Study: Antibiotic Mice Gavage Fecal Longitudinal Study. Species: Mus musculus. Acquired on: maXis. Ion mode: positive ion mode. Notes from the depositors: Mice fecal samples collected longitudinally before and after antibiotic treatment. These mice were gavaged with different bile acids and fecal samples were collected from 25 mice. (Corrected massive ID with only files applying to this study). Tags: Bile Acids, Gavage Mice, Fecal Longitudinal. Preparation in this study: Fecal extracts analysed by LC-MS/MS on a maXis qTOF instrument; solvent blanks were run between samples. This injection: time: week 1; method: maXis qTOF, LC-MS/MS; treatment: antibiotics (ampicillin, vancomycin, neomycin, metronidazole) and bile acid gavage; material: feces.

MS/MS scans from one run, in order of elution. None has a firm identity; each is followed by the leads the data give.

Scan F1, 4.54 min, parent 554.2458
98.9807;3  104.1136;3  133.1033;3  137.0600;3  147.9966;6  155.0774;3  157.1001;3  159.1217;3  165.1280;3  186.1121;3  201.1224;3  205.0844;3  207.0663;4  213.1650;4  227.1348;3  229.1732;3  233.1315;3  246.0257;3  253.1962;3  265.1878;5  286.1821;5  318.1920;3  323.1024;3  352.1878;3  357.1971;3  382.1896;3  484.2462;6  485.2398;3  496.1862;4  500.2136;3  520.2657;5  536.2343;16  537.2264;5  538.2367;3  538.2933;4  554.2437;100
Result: Losses from the precursor: H2O to 536.2343, 3 H2O to 500.2136. Low-mass fragments fit 157.1001 C12H13+, 137.0600 C8H9O2+. No formula scored well. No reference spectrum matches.

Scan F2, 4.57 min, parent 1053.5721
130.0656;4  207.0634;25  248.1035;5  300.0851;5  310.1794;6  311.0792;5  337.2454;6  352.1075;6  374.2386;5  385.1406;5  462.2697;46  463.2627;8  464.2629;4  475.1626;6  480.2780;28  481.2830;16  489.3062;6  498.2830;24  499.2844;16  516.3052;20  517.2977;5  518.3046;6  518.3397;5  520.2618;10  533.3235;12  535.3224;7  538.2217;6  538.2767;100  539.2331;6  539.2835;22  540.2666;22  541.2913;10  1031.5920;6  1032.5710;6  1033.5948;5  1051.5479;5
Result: Fragments: 248.1035 C15H15NNaO+, 207.0634 C11H11O4+. Ion formula C52H90N2NaO14S2+; adduct and structure open.

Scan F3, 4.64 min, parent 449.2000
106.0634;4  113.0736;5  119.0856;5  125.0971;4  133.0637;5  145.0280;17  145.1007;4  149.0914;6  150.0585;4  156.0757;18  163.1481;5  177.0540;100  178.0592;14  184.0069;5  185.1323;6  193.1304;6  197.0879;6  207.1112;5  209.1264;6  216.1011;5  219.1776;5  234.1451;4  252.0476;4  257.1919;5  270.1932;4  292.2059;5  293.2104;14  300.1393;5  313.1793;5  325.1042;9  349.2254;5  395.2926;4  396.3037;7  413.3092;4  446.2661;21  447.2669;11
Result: Low-mass fragments fit 156.0757 C6H10N3O2+, 149.0914 C5H13N2O3+, 119.0856 C9H11+. No formula scored well. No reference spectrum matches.

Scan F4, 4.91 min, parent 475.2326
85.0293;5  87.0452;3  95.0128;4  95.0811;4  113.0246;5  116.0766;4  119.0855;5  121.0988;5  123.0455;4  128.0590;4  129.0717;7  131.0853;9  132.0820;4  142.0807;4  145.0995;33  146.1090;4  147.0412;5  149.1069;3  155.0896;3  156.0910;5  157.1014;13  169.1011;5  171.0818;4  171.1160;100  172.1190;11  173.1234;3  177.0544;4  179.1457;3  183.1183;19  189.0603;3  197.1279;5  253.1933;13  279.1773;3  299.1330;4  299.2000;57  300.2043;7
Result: Losses from the precursor: C6H8O6 to 299.2000. Low-mass fragments fit 171.1160 C13H15+, 157.1014 C12H13+, 131.0853 C10H11+. No formula scored well. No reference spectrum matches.

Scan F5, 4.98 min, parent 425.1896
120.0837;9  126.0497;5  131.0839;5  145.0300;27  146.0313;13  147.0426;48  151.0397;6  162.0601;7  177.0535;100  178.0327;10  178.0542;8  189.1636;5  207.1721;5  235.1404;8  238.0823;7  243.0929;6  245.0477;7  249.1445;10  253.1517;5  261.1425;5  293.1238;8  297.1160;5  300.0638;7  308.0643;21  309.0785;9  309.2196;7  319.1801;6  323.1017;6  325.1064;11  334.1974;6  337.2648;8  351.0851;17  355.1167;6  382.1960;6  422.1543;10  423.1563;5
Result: No formula scored well. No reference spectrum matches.

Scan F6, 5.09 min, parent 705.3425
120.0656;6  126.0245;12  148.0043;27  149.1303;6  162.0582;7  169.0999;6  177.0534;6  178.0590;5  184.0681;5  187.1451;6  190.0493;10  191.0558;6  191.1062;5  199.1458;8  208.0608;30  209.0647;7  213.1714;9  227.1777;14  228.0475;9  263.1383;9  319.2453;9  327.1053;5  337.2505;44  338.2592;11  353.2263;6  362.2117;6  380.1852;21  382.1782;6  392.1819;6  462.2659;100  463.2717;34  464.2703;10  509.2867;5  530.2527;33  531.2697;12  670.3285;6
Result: Low-mass fragments fit 169.0999 C13H13+, 120.0656 C4H10NO3+. No formula scored well. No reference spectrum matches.

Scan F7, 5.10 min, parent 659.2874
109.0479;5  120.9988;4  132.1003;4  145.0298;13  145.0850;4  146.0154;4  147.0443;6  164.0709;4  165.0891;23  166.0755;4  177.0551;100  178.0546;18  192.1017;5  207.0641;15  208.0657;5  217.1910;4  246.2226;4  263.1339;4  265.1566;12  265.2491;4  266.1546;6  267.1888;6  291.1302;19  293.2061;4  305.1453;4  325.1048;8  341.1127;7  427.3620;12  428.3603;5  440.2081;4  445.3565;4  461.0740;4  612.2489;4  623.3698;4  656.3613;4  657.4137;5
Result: Tentative composition C36H40FN4O7+.

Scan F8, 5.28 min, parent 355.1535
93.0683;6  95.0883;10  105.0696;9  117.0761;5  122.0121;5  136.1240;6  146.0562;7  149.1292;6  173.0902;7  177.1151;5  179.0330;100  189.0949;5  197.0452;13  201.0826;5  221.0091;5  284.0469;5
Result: Assigned ions: 179.0330 C9H7O4+, 105.0696 C8H9+. C21H23O5+; most likely C21H22O5 as [M+H]+. No structure assigned.
Chance of each structure for C21H22O5 [M+H]+: isoxanthohumol, COc1cc(O)c(CC=C(C)C)c2c1C(=O)CC(c1ccc(O)cc1)O2 (34%); Mundulea flavanone B, COc1cc(O)c2c(c1CC=C(C)C)OC(c1ccc(O)cc1)CC2=O (3%); other (63%)

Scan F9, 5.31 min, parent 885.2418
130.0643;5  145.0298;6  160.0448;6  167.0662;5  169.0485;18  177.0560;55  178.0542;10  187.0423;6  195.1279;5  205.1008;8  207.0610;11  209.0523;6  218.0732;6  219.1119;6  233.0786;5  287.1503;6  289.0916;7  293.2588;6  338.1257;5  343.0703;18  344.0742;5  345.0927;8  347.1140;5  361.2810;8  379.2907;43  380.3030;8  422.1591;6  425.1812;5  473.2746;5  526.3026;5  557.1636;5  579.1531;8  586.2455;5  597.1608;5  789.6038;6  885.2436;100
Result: Tentative composition C40H46NaO21+. A better scan would help confirm this.

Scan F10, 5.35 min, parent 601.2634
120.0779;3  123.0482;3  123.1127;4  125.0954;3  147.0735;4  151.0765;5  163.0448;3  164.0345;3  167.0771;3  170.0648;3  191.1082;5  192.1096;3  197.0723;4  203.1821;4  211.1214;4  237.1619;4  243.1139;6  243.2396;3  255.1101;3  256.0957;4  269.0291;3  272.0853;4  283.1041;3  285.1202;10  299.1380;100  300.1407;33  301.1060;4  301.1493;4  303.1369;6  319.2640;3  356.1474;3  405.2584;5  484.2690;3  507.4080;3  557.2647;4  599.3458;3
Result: C33H37N4O7+; most likely C33H36N4O7 as [M+H]+. No structure assigned. Likely class: Tetrapyrroles and derivatives. A better scan would help confirm this.

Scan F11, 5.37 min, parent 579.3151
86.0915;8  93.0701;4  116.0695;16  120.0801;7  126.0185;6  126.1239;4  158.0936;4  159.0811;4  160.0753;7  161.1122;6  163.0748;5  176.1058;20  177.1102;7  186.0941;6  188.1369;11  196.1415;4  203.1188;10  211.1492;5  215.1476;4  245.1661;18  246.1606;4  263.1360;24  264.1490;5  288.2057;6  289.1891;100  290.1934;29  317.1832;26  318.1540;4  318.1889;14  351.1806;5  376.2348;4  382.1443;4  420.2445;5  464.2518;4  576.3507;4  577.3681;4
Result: Main product ions: 317.1832 C18H25N2O3+, 289.1891 C17H25N2O2+. C32H43N4O6+; most likely C32H42N4O6 as [M+H]+. No structure assigned.

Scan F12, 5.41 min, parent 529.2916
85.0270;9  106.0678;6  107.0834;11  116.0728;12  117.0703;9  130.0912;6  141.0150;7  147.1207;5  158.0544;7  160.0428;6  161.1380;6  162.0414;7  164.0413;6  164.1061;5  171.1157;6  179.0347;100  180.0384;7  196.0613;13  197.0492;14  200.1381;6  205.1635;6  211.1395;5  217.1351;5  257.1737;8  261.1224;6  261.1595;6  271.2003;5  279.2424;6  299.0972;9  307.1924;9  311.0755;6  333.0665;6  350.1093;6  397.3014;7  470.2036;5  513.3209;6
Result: Low-mass fragments fit 171.1157 C13H15+, 161.1380 C6H17N4O+, 117.0703 C9H9+. No formula scored well. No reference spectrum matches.

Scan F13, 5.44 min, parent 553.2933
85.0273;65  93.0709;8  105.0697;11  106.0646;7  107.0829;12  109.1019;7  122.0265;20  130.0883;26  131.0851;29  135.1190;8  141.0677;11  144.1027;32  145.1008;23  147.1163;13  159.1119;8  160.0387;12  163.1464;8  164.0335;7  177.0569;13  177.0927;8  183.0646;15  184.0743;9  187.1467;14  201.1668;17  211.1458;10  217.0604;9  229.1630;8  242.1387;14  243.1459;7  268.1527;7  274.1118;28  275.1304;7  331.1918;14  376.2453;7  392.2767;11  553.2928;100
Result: Low-mass fragments fit 147.1163 C11H15+, 145.1008 C11H13+, 131.0851 C10H11+, 105.0697 C8H9+, 85.0273 C4H5O2+. No formula scored well. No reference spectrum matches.

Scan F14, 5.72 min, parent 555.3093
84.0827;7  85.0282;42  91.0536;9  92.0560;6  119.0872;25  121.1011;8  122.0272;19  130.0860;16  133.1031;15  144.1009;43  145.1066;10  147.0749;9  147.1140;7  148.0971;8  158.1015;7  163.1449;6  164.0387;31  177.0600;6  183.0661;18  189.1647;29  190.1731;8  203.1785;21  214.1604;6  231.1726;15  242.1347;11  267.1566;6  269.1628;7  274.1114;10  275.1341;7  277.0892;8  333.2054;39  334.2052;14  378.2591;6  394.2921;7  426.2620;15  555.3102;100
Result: Low-mass fragments fit 147.0749 C5H11N2O3+, 130.0860 C6H12NO2+, 121.1011 C9H13+, 91.0536 C7H7+, 85.0282 C4H5O2+. Often a marker: 91.0536 (benzyl or tropylium); isomers are possible. No formula scored well. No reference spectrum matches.

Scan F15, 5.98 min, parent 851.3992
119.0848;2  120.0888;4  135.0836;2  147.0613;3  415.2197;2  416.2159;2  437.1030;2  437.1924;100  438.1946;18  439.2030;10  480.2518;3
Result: Tentative composition C48H60NaO12+. A better scan would help confirm this.

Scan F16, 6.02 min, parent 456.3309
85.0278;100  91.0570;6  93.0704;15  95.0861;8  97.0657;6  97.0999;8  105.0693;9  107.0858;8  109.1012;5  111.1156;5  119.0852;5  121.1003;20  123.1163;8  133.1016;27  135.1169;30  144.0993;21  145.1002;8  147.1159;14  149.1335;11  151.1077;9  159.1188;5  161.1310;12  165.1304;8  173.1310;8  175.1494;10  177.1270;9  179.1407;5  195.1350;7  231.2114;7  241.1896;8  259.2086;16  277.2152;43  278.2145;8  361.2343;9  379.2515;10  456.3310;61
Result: Peaks explained: 277.2152 C18H29O2+, 135.1169 C10H15+, 133.1016 C10H13+, 121.1003 C9H13+, 93.0704 C7H9+, 85.0278 C4H5O2+. Tentative composition C25H46NO6+.
